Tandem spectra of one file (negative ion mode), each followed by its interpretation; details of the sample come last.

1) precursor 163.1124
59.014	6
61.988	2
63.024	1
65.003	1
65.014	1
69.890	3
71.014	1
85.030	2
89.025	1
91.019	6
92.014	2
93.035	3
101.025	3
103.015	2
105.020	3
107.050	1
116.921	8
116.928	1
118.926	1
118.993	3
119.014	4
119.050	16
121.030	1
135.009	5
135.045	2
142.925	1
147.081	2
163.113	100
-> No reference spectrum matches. No formula scored well. By mass alone: 147.081 C10H11O-, 93.035 C6H5O-, 63.024 C5H3-. Commonly read as 93.035 (phenolate), though other structures fit. CE 27.5.

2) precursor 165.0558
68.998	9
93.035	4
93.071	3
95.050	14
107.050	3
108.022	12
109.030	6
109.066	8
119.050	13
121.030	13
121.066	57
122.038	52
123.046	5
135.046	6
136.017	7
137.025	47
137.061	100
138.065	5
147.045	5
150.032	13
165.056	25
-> Tentative composition C9H9O3-. The call may need more than this one scan. (p = 0.84). CE 27.5.

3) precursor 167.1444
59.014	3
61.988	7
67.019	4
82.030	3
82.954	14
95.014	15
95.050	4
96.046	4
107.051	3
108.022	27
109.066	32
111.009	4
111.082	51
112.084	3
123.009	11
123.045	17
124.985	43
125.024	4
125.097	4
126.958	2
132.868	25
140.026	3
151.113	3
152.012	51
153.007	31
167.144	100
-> Peaks explained: 111.082 C7H11O-, 109.066 C7H9O-. Tentative composition C11H19O-. Much of the strong signal is not assigned to this ion. CE 27.5.

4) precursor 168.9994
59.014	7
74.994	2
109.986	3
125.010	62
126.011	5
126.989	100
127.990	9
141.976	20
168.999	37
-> Probably not a sample metabolite as such: magnesium adduct ion, MgC5H5O5-. (p = 0.58). CE 27.5.

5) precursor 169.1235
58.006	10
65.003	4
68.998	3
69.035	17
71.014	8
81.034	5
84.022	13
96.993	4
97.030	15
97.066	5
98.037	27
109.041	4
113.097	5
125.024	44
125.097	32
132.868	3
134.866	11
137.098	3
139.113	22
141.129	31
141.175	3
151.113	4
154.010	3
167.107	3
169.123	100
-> Assigned ions: 141.129 C9H17O-, 139.113 C9H15O-, 125.097 C8H13O-, 97.030 C5H5O2-, 71.014 C3H3O2-, 69.035 C4H5O-. Composition C10H17O2-; not identified further. Class: Fatty Acyls. (p = 1.00). CE 27.5.

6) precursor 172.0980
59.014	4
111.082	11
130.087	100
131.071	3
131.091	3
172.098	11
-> [M-H]- of C8H15NO3; a weak lead is N-acetyl-l-leucine, CC(=O)NC(CC(C)C)C(=O)O or something close to it. Class: Carboxylic acids and derivatives. (p = 0.51). CE 27.5.
Ranked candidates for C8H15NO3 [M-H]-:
  N-acetyl-l-leucine, CC(=O)NC(CC(C)C)C(=O)O: 51%
  N-Acetyl-allo-isoleucine, CCC(C)C(NC(C)=O)C(=O)O: 19%
  none of these: 30%

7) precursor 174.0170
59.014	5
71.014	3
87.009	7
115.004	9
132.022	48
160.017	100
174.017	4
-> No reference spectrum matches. No formula scored well. By mass alone: 115.004 C4H3O4-, 59.014 C2H3O2-. CE 27.5.

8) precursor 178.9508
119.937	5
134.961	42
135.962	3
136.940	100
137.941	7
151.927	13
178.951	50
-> Reads as inorganic or metal-containing ion. (p = 0.80). CE 27.5.

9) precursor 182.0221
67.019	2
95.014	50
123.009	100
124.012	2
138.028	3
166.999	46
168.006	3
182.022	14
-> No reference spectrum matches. Candidate ion formulas, none certain: C4H9NO5P-, score 0.23. CE 27.5.

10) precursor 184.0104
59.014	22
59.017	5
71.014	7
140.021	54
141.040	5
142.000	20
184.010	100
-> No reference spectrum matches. No formula scored well. Precursor loses C2H2O to 142.000, CO2 to 140.021. CE 27.5.

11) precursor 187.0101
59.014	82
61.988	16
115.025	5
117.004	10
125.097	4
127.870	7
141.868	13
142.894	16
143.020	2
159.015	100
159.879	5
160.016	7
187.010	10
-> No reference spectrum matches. No formula scored well. Precursor loses CO to 159.015. CE 27.5.

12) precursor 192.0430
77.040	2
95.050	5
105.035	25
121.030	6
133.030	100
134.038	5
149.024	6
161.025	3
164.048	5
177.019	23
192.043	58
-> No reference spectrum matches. Candidate ion formulas, none certain: C6H11NO4P-, score 0.68. Top candidate: [M-H]- of C6H12NO4P. If C6H11NO4P-: fragments: 164.048 C5H11NO3P-, 95.050 C6H7O-. CE 27.5.

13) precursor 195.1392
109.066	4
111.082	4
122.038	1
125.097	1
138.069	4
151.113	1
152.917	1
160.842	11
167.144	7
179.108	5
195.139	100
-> Composition C12H19O2-; not identified further. (p = 0.99). CE 27.5.

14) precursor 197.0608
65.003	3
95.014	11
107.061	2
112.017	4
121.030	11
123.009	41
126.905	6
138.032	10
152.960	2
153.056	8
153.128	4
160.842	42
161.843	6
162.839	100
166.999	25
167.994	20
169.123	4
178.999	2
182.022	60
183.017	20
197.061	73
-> Tentative composition C13H9O2-. Much of the strong signal is not assigned to this ion. CE 27.5.

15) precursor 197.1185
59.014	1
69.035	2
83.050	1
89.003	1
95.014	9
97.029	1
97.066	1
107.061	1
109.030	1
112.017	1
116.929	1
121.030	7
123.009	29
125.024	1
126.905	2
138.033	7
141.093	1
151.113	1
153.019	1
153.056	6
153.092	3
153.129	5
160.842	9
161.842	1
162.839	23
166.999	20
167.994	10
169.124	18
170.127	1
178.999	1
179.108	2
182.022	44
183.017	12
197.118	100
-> Assigned ions: 169.124 C10H17O2-, 153.129 C10H17O-, 153.056 C8H9O3-, 95.014 C5H3O2-. Composition C11H17O3-; not identified further. CE 27.5.

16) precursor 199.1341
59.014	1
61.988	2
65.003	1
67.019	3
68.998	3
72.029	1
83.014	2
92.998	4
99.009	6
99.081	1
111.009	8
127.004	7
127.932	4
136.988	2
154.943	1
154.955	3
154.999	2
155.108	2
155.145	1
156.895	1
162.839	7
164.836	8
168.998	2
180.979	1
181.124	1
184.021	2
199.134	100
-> Peaks explained: 99.009 C4H3O3-, 68.998 C3HO2-, 67.019 C4H3O-. Tentative composition C11H19O3-. CE 27.5.

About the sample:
Species named by the depositors: Leonurus japonicus
Mass spectrometer: Q Exactive
Study: Reference metabolome of Leonurus japonicus, several tissues, redundant spectra removed
